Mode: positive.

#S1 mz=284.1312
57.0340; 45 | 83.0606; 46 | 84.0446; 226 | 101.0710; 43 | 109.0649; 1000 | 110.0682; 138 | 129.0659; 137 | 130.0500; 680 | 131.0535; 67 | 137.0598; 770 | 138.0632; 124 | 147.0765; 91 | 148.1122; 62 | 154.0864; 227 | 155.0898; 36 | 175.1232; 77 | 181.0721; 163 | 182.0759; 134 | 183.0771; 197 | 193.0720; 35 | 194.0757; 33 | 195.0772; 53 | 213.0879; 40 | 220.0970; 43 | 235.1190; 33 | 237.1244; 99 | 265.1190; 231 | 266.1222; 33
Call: Best ion formula, uncertain: C14H22NO3S+. It comes off at 137 s.
Peak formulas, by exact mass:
- 57.0340 C3H5O+
- 84.0446 C4H6NO+
- 109.0649 C7H9O+
- 130.0500 C5H8NO3+
- 137.0598 C8H9O2+
- 148.1122 C10H14N+
- 154.0864 C8H12NO2+
- 182.0759 C10H14OS+•
- 220.0970 C12H14NO3+ loss of C2H8S

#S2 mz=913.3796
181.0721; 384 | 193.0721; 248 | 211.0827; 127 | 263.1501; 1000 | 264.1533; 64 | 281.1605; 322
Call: C38H57N8O18+; most likely C19H28N4O9 as [2M+H]+. No structure assigned. Another ion of the same compound would help confirm this. It comes off at 140 s.
Peak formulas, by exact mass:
- 181.0721 C7H9N4O2+
- 193.0721 C8H9N4O2+

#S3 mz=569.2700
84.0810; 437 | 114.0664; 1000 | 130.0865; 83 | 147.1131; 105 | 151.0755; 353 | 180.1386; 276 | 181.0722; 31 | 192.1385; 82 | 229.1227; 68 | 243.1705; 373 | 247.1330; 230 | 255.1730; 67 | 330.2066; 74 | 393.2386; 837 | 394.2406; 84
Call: Best ion formula, uncertain: C27H41N2O11+. It comes off at 142 s.
Peak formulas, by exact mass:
- 84.0810 C5H10N+
- 130.0865 C6H12NO2+
- 147.1131 C6H15N2O2+
- 151.0755 C9H11O2+
- 180.1386 C11H18NO+
- 192.1385 C12H18NO+
- 229.1227 C15H17O2+
- 243.1705 C12H23N2O3+
- 247.1330 C15H19O3+
- 330.2066 C20H28NO3+
- 393.2386 C21H33N2O5+

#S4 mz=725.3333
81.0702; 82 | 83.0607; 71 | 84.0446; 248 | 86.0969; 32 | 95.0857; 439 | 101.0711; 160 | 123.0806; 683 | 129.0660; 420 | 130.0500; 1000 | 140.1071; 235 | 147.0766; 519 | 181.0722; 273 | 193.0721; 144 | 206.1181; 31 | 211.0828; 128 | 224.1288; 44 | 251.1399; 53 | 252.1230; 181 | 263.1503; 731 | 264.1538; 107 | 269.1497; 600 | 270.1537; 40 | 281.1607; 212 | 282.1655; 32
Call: Fragments with one fitting formula: 147.0766 C5H11N2O3+, 130.0500 C5H8NO3+, 129.0660 C5H9N2O2+, 101.0711 C4H9N2O+, 95.0857 C7H11+, 84.0446 C4H6NO+, 83.0607 C4H7N2+, 81.0702 C6H9+. It comes off at 142 s.

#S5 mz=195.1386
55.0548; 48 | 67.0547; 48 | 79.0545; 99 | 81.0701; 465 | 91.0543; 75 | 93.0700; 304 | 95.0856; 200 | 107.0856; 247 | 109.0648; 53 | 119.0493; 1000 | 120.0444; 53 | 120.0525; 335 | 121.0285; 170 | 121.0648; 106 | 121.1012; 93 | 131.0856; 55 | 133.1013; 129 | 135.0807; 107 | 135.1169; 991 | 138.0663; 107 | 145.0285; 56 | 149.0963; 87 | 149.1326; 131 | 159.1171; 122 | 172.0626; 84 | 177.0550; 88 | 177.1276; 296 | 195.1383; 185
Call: Ion formula C12H19O2+; adduct and structure open. It comes off at 145 s.
Peak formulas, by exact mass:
- 55.0548 C4H7+
- 67.0547 C5H7+
- 79.0545 C6H7+
- 81.0701 C6H9+
- 91.0543 C7H7+
- 93.0700 C7H9+
- 95.0856 C7H11+
- 107.0856 C8H11+ loss of C4H8O2
- 109.0648 C7H9O+ loss of C5H10O
- 121.0648 C8H9O+ loss of C4H10O
- 121.1012 C9H13+ loss of C3H6O2
- 131.0856 C10H11+ loss of C2H8O2
- 133.1013 C10H13+ loss of C2H6O2
- 135.0807 C9H11O+ loss of C3H8O
- 135.1169 C10H15+ loss of C2H4O2
- 149.0963 C10H13O+ loss of C2H6O
- 149.1326 C11H17+ loss of CH2O2
- 159.1171 C12H15+ loss of 2 H2O
- 177.1276 C12H17O+ loss of H2O
- 195.1383 C12H19O2+ (precursor)

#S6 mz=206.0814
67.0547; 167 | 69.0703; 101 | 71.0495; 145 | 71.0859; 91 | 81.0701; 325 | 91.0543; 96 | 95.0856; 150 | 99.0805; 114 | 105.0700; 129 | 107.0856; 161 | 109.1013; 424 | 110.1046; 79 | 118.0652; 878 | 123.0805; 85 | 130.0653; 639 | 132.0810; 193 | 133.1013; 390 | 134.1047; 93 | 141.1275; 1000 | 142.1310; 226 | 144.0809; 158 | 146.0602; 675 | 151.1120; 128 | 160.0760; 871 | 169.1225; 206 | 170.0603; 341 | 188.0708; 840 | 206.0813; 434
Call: [M+H]+ of C11H11NO3, probably Indolelactic acid, O=C(O)C(O)Cc1c[nH]c2ccccc12. It comes off at 146 s.
Peak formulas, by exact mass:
- 67.0547 C5H7+
- 69.0703 C5H9+
- 71.0495 C4H7O+
- 81.0701 C6H9+
- 91.0543 C7H7+
- 105.0700 C8H9+
- 107.0856 C8H11+ loss of C3HNO3
- 118.0652 C8H8N+ (*c1c[nH]c2ccccc12)
- 123.0805 C8H11O+ loss of C3HNO2
- 130.0653 C9H8N+ indolylmethyl (quinolinium)
- 132.0810 C9H10N+ (*Cc1c[nH]c2ccccc12)
- 144.0809 C10H10N+ loss of CH2O3
- 146.0602 C9H8NO+ loss of C2H4O2
- 160.0760 C10H10NO+ loss of CH2O2
- 170.0603 C11H8NO+ loss of 2 H2O
- 188.0708 C11H10NO2+ loss of H2O
- 206.0813 C11H12NO3+ (precursor)
Chance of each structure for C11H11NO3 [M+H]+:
- Indolelactic acid, O=C(O)C(O)Cc1c[nH]c2ccccc12: 0.77
- other: 0.23

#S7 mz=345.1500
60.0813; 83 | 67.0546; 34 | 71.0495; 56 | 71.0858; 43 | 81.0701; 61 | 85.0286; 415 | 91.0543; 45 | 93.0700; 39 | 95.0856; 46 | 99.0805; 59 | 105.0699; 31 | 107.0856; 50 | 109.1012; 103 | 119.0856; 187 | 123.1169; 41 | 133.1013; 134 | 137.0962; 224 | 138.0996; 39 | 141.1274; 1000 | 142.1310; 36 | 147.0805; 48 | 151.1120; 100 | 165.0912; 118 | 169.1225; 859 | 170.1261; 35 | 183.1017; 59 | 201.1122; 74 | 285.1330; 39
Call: Fragments with one fitting formula: 133.1013 C10H13+, 119.0856 C9H11+, 109.1012 C8H13+, 107.0856 C8H11+, 85.0286 C4H5O2+, 81.0701 C6H9+, 71.0495 C4H7O+, 60.0813 C3H10N+. Candidate ion formulas, none certain: C23H21O3+ 0.24. It comes off at 147 s.

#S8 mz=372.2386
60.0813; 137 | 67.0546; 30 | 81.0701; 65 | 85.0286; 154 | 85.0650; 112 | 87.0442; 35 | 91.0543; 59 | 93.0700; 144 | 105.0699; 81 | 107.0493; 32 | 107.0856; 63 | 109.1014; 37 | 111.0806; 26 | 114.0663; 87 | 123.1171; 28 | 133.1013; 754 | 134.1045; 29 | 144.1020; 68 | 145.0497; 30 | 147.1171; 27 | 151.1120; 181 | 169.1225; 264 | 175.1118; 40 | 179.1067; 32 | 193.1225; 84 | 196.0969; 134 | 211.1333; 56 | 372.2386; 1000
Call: C19H34NO6+; most likely C19H33NO6 as [M+H]+. No structure assigned. A better scan would help confirm this. It comes off at 148 s.
Peak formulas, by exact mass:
- 60.0813 C3H10N+
- 81.0701 C6H9+
- 85.0286 C4H5O2+
- 85.0650 C5H9O+
- 87.0442 C4H7O2+
- 91.0543 C7H7+
- 93.0700 C7H9+
- 105.0699 C8H9+
- 107.0493 C7H7O+
- 107.0856 C8H11+
- 109.1014 C8H13+
- 133.1013 C10H13+
- 144.1020 C7H14NO2+
- 145.0497 C6H9O4+
- 151.1120 C10H15O+
- 169.1225 C10H17O2+
- 175.1118 C12H15O+
- 179.1067 C11H15O2+
- 193.1225 C12H17O2+
- 196.0969 C10H14NO3+
- 211.1333 C12H19O3+
- 372.2386 C19H34NO6+ (precursor)

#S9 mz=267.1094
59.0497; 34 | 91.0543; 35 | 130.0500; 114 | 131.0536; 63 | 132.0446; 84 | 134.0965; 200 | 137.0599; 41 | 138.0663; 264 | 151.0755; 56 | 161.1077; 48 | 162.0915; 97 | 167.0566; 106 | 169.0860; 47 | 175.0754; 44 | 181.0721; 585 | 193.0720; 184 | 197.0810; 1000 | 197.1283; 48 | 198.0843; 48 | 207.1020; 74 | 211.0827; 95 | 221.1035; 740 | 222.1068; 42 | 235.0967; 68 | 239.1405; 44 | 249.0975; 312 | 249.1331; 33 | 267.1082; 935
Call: [M+H]+ of C11H14N4O4, probably 1-(3-carboxypropyl)-3,7-dimethylxanthine, Cn1cnc2c1c(=O)n(CCCC(=O)O)c(=O)n2C. Likely class: Imidazopyrimidines. It comes off at 149 s.
Peak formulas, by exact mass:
- 130.0500 C5H8NO3+
- 132.0446 C8H6NO+
- 134.0965 C9H12N+
- 137.0599 C8H9O2+
- 138.0663 C6H8N3O+
- 151.0755 C9H11O2+
- 161.1077 C10H13N2+
- 162.0915 C10H12NO+
- 167.0566 C6H7N4O2+
- 169.0860 C9H13O3+ loss of C2H2N4O
- 181.0721 C7H9N4O2+ (*n1c(=O)c2c(ncn2C)n(C)c1=O)
- 193.0720 C8H9N4O2+ (*Cn1c(=O)c2c(ncn2C)n(C)c1=O)
- 211.0827 C8H11N4O3+ loss of C3H4O
- 221.1035 C10H13N4O2+ loss of CH2O2
- 249.0975 C11H13N4O3+ loss of H2O
- 267.1082 C11H15N4O4+ (precursor)
Chance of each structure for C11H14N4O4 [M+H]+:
- 1-(3-carboxypropyl)-3,7-dimethylxanthine, Cn1cnc2c1c(=O)n(CCCC(=O)O)c(=O)n2C: 0.79
- 4-(3,8-dimethyl-2,6-dioxo-7H-purin-1-yl)butanoic acid, Cc1nc2c([nH]1)c(=O)n(CCCC(=O)O)c(=O)n2C: 0.03
- other: 0.18

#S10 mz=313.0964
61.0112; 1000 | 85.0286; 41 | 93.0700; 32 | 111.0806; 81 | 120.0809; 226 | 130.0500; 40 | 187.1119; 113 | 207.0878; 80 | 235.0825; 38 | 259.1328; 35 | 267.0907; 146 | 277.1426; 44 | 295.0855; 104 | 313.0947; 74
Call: Neutral losses: H2O to 295.0855, CH2O2 to 267.0907. Candidate ion formulas, none certain: C12H17N4O4S+ 0.52. Top candidate: [M+H]+ of C12H16N4O4S. Assuming C12H17N4O4S+: assigned ions: 295.0855 C12H15N4O3S+, 267.0907 C11H15N4O2S+, 207.0878 C9H11N4O2+, 120.0809 C8H10N+, 111.0806 C7H11O+, 85.0286 C4H5O2+, 61.0112 C2H5S+. It comes off at 149 s.

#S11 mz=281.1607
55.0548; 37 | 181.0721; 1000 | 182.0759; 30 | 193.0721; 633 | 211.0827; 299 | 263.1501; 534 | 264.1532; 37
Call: [M+H]+ of C13H20N4O3, probably Lisofylline, CC(O)CCCCn1c(=O)c2c(ncn2C)n(C)c1=O. Likely class: Imidazopyrimidines. It comes off at 150 s.
Peak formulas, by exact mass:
- 181.0721 C7H9N4O2+ (*n1c(=O)c2c(ncn2C)n(C)c1=O)
- 193.0721 C8H9N4O2+ (*Cn1c(=O)c2c(ncn2C)n(C)c1=O)
- 211.0827 C8H11N4O3+ loss of C5H10
- 263.1501 C13H19N4O2+ loss of H2O
Chance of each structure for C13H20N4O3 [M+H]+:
- Lisofylline, CC(O)CCCCn1c(=O)c2c(ncn2C)n(C)c1=O: 0.73
- Cc1cnc2n(C)c(=O)n(CCCCC(C)O)c(=O)n12: 0.04
- 1-(5-hydroxyhexyl)-3,8-dimethyl-7H-purine-2,6-dione, Cc1nc2c([nH]1)c(=O)n(CCCCC(C)O)c(=O)n2C: 0.04
- other: 0.19

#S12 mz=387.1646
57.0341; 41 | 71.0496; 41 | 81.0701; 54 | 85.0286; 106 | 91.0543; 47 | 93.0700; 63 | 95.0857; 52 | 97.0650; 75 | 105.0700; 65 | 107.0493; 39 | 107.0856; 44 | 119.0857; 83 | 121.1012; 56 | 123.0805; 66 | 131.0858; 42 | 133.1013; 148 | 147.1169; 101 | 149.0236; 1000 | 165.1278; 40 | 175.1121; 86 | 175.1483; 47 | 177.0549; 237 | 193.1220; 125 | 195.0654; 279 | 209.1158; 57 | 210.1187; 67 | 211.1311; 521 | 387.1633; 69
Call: Neutral losses: C6H8O6 to 211.1311. Fragments with one fitting formula: 147.1169 C11H15+, 133.1013 C10H13+, 121.1012 C9H13+, 119.0857 C9H11+, 105.0700 C8H9+, 95.0857 C7H11+, 93.0700 C7H9+, 85.0286 C4H5O2+, 81.0701 C6H9+. It comes off at 152 s.

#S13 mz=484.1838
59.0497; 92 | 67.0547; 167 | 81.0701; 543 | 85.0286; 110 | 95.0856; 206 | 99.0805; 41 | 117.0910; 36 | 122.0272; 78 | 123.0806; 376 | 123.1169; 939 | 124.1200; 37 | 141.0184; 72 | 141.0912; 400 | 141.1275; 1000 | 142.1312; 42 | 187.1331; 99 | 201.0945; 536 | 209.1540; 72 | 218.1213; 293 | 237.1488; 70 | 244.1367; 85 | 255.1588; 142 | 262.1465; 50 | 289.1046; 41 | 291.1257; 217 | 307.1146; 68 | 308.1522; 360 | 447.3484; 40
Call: Neutral losses: C6H8O6 to 308.1522. Candidate ion formulas, none certain: C19H34NO11S+ 0.58. Top candidate: [M+H]+ of C19H33NO11S. Assuming C19H34NO11S+: fragments: 308.1522 C13H26NO5S+, 291.1257 C13H23O5S+, 262.1465 C12H24NO3S+, 255.1588 C14H23O4+, 244.1367 C12H22NO2S+, 237.1488 C14H21O3+, 218.1213 C10H20NO2S+, 209.1540 C13H21O2+, 201.0945 C10H17O2S+, 187.1331 C10H19O3+, 141.1275 C9H17O+, 141.0912 C8H13O2+, 141.0184 C6H5O4+, 123.1169 C9H15+, 123.0806 C8H11O+, 122.0272 C3H8NO2S+, 99.0805 C6H11O+, 95.0856 C7H11+, 85.0286 C4H5O2+, 81.0701 C6H9+, 67.0547 C5H7+, 59.0497 C3H7O+. It comes off at 152 s.

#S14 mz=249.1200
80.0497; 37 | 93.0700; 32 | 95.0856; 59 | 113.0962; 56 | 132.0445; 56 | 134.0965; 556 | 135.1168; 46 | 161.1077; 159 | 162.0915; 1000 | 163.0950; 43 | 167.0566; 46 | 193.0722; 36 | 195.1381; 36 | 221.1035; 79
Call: Fragments with one fitting formula: 134.0965 C9H12N+, 95.0856 C7H11+. It comes off at 152 s.

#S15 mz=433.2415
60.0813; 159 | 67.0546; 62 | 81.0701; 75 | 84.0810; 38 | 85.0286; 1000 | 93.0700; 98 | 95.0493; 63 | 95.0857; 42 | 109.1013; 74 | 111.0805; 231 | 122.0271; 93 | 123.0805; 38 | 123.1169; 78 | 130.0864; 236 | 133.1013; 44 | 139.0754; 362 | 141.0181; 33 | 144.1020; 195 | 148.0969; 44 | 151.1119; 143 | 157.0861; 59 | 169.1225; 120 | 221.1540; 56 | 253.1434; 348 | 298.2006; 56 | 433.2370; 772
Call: Fragments with one fitting formula: 123.1169 C9H15+, 109.1013 C8H13+, 93.0700 C7H9+, 85.0286 C4H5O2+, 81.0701 C6H9+, 67.0546 C5H7+, 60.0813 C3H10N+. It comes off at 153 s.

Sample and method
Source: Homo sapiens
Acquired on: Q Exactive
Preparation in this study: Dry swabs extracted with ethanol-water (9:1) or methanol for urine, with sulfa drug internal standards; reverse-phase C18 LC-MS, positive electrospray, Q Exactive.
Sample metadata: material: urine; clinical group: healthy; method: C18 positive ESI, Q Exactive; extract: methanol
Study: Amerindians UrbanizationGradient
